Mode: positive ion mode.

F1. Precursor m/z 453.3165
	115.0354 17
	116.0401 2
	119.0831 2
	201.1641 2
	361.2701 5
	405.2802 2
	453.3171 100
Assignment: Tentative composition C24H46NaO6+. (p = 0.78). It comes off at 423 s.
Peak formulas, by exact mass: 115.0354 C3H8NaO3+; 453.3171 C24H46NaO6+ precursor

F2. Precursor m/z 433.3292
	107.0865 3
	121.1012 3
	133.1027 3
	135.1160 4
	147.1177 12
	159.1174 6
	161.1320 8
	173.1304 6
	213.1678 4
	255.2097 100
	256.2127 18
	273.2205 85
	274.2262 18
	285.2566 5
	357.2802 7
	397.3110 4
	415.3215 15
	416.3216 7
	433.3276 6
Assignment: Tentative composition C27H45O4+. This spectrum alone may not be enough to confirm it. (p = 0.74). It comes off at 438 s.
Peak formulas, by exact mass: 161.1320 C12H17+; 255.2097 C19H27+; 273.2205 C19H29O+; 285.2566 C21H33+; 433.3276 C27H45O4+ precursor
Chance of each structure for C27H44O4 [M+H]+: 0.11 Gitogenin, CC1CCC2(OC1)OC1CC3C4CCC5CC(O)C(O)CC5(C)C4CCC3(C)C1C2C; 0.07 CC1CCC2(OC1)OC1CC3C4CCC5C(O)C(O)CCC5(C)C4CCC3(C)C1C2C; 0.05 5beta-spirostan-1beta,3alpha-diol, CC1CCC2(OC1)OC1CC3C4CCC5CC(O)CC(O)C5(C)C4CCC3(C)C1C2C; 0.77 not listed

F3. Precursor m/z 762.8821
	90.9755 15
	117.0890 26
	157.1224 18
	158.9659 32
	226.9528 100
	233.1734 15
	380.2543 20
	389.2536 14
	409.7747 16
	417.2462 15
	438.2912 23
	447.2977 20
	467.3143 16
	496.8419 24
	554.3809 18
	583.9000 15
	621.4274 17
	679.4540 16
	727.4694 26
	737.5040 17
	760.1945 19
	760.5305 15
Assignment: Low-mass fragments fit 157.1224 C9H17O2+. No formula scored well. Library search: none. It comes off at 686 s.

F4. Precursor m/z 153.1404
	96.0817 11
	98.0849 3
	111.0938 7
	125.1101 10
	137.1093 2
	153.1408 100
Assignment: Losses from the precursor: C2H4 to 125.1101, C3H6 to 111.0938. No formula scored well. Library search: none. It comes off at 653 s.

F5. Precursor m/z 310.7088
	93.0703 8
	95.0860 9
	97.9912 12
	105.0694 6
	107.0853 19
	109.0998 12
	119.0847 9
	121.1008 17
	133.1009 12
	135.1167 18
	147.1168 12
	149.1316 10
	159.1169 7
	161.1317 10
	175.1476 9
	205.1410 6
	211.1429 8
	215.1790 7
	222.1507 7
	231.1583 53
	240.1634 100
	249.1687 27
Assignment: Low-mass fragments fit 109.0998 C8H13+, 107.0853 C8H11+, 105.0694 C8H9+, 95.0860 C7H11+, 93.0703 C7H9+. No formula scored well. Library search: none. It comes off at 449 s.

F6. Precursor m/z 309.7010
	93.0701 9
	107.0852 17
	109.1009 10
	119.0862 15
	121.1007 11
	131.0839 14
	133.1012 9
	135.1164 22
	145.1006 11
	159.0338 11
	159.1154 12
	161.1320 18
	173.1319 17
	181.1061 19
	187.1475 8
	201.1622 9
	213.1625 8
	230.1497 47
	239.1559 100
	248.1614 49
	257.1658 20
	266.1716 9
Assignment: Low-mass fragments fit 109.1009 C8H13+, 107.0852 C8H11+, 93.0701 C7H9+. No formula scored well. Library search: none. It comes off at 460 s.

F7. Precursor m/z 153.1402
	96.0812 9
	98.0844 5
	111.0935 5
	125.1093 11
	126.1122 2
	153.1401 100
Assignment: Losses from the precursor: C2H4 to 125.1093, C3H6 to 111.0935. Low-mass fragments fit 96.0812 C6H10N+. No formula scored well. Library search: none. It comes off at 685 s.

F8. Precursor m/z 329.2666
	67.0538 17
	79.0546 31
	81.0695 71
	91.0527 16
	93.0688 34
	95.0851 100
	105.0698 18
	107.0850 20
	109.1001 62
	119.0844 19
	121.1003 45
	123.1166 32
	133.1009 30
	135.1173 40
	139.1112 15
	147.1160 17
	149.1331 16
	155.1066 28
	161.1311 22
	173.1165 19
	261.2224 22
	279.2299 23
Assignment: Tentatively the lipid FA 18:1;O2 methyl ester (C19H36O4, [M+H]+). (p = 0.57). It comes off at 402 s.
Peak formulas, by exact mass: 67.0538 C5H7+; 79.0546 C6H7+; 81.0695 C6H9+; 93.0688 C7H9+; 95.0851 C7H11+; 105.0698 C8H9+; 107.0850 C8H11+; 109.1001 C8H13+; 119.0844 C9H11+; 121.1003 C9H13+; 123.1166 C9H15+; 133.1009 C10H13+; 139.1112 C9H15O+; 147.1160 C11H15+; 155.1066 C9H15O2+; 161.1311 C12H17+; 173.1165 C9H17O3+; 279.2299 C18H31O2+

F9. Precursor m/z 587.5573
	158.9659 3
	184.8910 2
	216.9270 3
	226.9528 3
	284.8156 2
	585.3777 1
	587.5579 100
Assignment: Likely inorganic or metal-containing ion. A better scan would help confirm this. (p = 0.67). It comes off at 610 s.

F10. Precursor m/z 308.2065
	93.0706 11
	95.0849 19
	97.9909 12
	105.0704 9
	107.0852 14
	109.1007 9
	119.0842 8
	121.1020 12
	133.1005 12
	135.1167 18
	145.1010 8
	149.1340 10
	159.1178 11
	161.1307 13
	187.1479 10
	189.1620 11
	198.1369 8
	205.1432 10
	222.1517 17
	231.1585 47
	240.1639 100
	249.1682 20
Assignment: Low-mass fragments fit 119.0842 C9H11+, 107.0852 C8H11+, 95.0849 C7H11+. No formula scored well. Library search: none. It comes off at 451 s.

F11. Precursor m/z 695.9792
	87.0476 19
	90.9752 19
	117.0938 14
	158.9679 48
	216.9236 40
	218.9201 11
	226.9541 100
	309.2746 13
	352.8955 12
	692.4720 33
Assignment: Likely inorganic or metal-containing ion. (p = 0.80). It comes off at 677 s.

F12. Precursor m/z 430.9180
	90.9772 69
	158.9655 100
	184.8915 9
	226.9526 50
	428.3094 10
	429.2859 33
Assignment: Likely inorganic or metal-containing ion. (p = 0.80). It comes off at 677 s.

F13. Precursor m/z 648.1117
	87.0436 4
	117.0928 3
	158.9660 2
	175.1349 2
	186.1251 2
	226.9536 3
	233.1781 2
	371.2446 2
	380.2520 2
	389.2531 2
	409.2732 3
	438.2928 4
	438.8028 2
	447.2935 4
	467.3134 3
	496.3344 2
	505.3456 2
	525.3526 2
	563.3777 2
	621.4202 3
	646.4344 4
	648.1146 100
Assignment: Likely inorganic or metal-containing ion. A better scan would help confirm this. (p = 0.76). It comes off at 672 s.

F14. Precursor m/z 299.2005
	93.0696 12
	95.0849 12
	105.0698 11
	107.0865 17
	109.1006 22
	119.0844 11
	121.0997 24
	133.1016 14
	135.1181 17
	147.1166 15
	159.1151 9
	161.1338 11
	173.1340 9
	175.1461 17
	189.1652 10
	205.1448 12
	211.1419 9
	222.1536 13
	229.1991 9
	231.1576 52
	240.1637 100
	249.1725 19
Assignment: Low-mass fragments fit 159.1151 C12H15+, 147.1166 C11H15+, 121.0997 C9H13+, 119.0844 C9H11+, 109.1006 C8H13+, 105.0698 C8H9+, 95.0849 C7H11+, 93.0696 C7H9+. No formula scored well. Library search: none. It comes off at 450 s.

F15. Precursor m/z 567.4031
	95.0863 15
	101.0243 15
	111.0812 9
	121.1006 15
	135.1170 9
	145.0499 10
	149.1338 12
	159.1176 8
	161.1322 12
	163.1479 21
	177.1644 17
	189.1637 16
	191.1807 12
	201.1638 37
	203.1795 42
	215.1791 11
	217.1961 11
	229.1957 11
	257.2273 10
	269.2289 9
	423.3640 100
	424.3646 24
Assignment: Tentative composition C36H55O5+. A better scan would help confirm this. It comes off at 477 s.

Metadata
Source: Mus musculus
Mass spectrometer: maXis
Preparation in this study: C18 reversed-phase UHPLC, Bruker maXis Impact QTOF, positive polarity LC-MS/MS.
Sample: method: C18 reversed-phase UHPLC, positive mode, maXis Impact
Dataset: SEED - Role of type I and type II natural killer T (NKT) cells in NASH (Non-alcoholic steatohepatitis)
